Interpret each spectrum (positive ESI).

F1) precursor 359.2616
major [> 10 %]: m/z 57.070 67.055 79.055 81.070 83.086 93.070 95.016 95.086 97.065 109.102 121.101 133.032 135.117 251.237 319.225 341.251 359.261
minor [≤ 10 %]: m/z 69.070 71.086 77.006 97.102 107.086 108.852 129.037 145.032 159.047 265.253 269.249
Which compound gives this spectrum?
Tentative formulas, best first: C20H39O3S+ 0.75. If C20H39O3S+: peaks explained: 341.251 C20H37O2S+, 265.253 C18H33O+, 251.237 C17H31O+, 159.047 C7H11O2S+, 145.032 C6H9O2S+, 135.117 C10H15+, 133.032 C5H9O2S+, 129.037 C6H9OS+, 121.101 C9H13+, 109.102 C8H13+, 107.086 C8H11+, 97.102 C7H13+, 97.065 C6H9O+, 95.086 C7H11+, 95.016 C2H7O2S+, 93.070 C7H9+, 83.086 C6H11+, 81.070 C6H9+, 79.055 C6H7+, 77.006 C2H5OS+, 71.086 C5H11+, 69.070 C5H9+, 67.055 C5H7+, 57.070 C4H9+. Precursor loses H2O to 341.251. RT 7.0 min.

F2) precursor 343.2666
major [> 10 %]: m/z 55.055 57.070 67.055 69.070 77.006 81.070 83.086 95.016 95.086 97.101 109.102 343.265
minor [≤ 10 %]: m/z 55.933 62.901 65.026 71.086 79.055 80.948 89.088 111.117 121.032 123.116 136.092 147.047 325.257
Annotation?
Ion formula probably C20H39O2S+. (p = 0.62). RT 7.0 min.
Structure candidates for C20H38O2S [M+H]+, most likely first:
- CCCCCC=CCC=CCCCCCCCCS(=O)CCO (in silico), p=16%
- none of these, p=84%
Peak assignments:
- m/z 55.055 C4H7+
- m/z 57.070 C4H9+
- m/z 67.055 C5H7+
- m/z 69.070 C5H9+
- m/z 71.086 C5H11+
- m/z 77.006 C2H5OS+
- m/z 79.055 C6H7+
- m/z 81.070 C6H9+
- m/z 83.086 C6H11+
- m/z 95.016 C2H7O2S+
- m/z 95.086 C7H11+
- m/z 97.101 C7H13+
- m/z 109.102 C8H13+
- m/z 111.117 C8H15+
- m/z 121.032 C4H9O2S+
- m/z 123.116 C9H15+
- m/z 147.047 C6H11O2S+ (C14H28 lost)
- m/z 325.257 C20H37OS+ (H2O lost)
- m/z 343.265 precursor

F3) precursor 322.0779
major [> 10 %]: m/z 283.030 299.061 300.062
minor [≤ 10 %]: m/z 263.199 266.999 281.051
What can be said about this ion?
Reads as siloxane background ion. (p = 0.95). RT 6.8 min.

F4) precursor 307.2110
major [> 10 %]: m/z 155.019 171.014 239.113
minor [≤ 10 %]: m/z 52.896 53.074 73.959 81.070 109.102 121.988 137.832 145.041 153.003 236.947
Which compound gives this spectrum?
Fragments with one fitting formula: 109.102 C8H13+, 81.070 C6H9+. RT 6.8 min.

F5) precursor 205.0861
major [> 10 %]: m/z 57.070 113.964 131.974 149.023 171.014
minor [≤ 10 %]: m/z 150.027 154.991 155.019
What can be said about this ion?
[M+H-H2O]+ of C12H14O4, probably Monobutyl phthalate, CCCCOC(=O)c1ccccc1C(=O)O. Class: Benzene and substituted derivatives. (p = 0.73). RT 6.8 min.
Structure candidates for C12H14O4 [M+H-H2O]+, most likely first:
- Monobutyl phthalate, CCCCOC(=O)c1ccccc1C(=O)O, p=73%
- none of these, p=27%
Peak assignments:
- m/z 57.070 C4H9+ from *CCCC
- m/z 149.023 C8H5O3+ from *C(=O)c1ccccc1C(=O)O

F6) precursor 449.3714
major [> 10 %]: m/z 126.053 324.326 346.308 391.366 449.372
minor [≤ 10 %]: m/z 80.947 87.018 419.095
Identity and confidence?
[M+Na]+ of C25H50N2O3; a weak lead is carboxymethyl-dimethyl-[3-(octadecanoylamino)propyl]azanium, CCCCCCCCCCCCCCCCCC(=O)NCCC[N+](C)(C)CC(=O)[O-] or something close to it. (p = 0.58). RT 7.0 min.
Structure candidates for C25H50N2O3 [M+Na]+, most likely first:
- carboxymethyl-dimethyl-[3-(octadecanoylamino)propyl]azanium, CCCCCCCCCCCCCCCCCC(=O)NCCC[N+](C)(C)CC(=O)[O-], p=58%
- none of these, p=42%
Peak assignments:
- m/z 87.018 C2H3N2O2+
- m/z 126.053 C4H9NNaO2+
- m/z 324.326 C21H42NO+ (C4H8NNaO2 lost)
- m/z 346.308 C21H41NNaO+ (C4H9NO2 lost)
- m/z 391.366 C23H48N2NaO+ (C2H2O2 lost)
- m/z 449.372 precursor

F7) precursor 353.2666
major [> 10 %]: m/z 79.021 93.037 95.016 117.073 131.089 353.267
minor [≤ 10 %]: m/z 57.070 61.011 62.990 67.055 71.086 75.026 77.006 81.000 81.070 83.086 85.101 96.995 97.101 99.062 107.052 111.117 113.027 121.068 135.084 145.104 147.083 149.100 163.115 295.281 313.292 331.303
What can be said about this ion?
Fragments with one fitting formula: 97.101 C7H13+, 85.101 C6H13+, 83.086 C6H11+, 71.086 C5H11+, 57.070 C4H9+. RT 6.9 min.

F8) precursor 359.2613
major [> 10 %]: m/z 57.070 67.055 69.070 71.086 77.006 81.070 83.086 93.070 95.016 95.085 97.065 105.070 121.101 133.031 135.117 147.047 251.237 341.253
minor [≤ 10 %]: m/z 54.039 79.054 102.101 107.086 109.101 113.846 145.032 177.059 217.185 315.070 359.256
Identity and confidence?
Fragments with one fitting formula: 135.117 C10H15+, 121.101 C9H13+, 109.101 C8H13+, 107.086 C8H11+, 105.070 C8H9+, 97.065 C6H9O+, 95.085 C7H11+, 93.070 C7H9+, 83.086 C6H11+, 81.070 C6H9+, 79.054 C6H7+, 71.086 C5H11+, 69.070 C5H9+, 67.055 C5H7+, 57.070 C4H9+. RT 6.6 min.

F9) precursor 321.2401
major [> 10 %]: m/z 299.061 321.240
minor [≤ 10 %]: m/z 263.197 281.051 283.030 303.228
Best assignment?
Reads as siloxane background ion. (p = 0.95). RT 6.6 min.

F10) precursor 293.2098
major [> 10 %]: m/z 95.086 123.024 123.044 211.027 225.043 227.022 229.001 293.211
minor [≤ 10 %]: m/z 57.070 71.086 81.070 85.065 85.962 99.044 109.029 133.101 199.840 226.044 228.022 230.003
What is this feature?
Fragments with one fitting formula: 123.044 C7H7O2+, 99.044 C5H7O2+, 95.086 C7H11+, 81.070 C6H9+. RT 6.9 min.

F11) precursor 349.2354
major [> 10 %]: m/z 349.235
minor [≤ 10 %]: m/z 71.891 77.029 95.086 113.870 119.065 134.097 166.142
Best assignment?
Ion formula probably C19H34NaO4+. Another ion of the same compound would help confirm this. RT 7.0 min.

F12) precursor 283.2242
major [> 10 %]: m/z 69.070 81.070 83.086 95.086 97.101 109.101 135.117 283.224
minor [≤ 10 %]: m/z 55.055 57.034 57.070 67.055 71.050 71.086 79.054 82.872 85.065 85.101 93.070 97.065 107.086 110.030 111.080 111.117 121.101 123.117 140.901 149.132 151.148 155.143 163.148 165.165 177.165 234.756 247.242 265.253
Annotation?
Tentative formulas, best first: C15H32NaO3+ 0.09. Fragments with one fitting formula: 85.101 C6H13+, 83.086 C6H11+, 81.070 C6H9+, 71.086 C5H11+, 71.050 C4H7O+, 69.070 C5H9+, 67.055 C5H7+, 57.070 C4H9+, 55.055 C4H7+. RT 6.8 min.

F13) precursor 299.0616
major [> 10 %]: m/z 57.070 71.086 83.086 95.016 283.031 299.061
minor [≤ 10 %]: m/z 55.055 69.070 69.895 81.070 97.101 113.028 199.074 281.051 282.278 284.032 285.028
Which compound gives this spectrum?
Precursor loses H2O to 281.051. Fragments with one fitting formula: 97.101 C7H13+, 83.086 C6H11+, 81.070 C6H9+, 71.086 C5H11+, 69.070 C5H9+, 57.070 C4H9+, 55.055 C4H7+. RT 6.7 min.

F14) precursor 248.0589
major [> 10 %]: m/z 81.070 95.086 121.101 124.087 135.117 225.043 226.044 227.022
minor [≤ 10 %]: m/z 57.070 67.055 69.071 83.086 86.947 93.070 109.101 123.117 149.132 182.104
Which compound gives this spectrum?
Fragments with one fitting formula: 95.086 C7H11+, 81.070 C6H9+. RT 6.7 min.

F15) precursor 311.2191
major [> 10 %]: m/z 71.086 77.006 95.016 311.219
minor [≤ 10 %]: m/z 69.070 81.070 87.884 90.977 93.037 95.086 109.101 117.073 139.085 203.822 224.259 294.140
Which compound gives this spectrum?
Fragments with one fitting formula: 109.101 C8H13+, 95.086 C7H11+, 81.070 C6H9+, 71.086 C5H11+, 69.070 C5H9+. RT 6.8 min.

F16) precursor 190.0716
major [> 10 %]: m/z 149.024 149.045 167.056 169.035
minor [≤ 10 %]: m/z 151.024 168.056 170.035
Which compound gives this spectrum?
Reads as siloxane background ion. (p = 0.95). RT 6.7 min.

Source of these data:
Source: Rattus
Instrument: Q Exactive
Preparation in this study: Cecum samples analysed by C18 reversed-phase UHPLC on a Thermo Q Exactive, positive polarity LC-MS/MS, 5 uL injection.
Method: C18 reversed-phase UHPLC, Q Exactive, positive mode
Material: standard mix
Run type: standard
Project: SEED - Rat Cecum
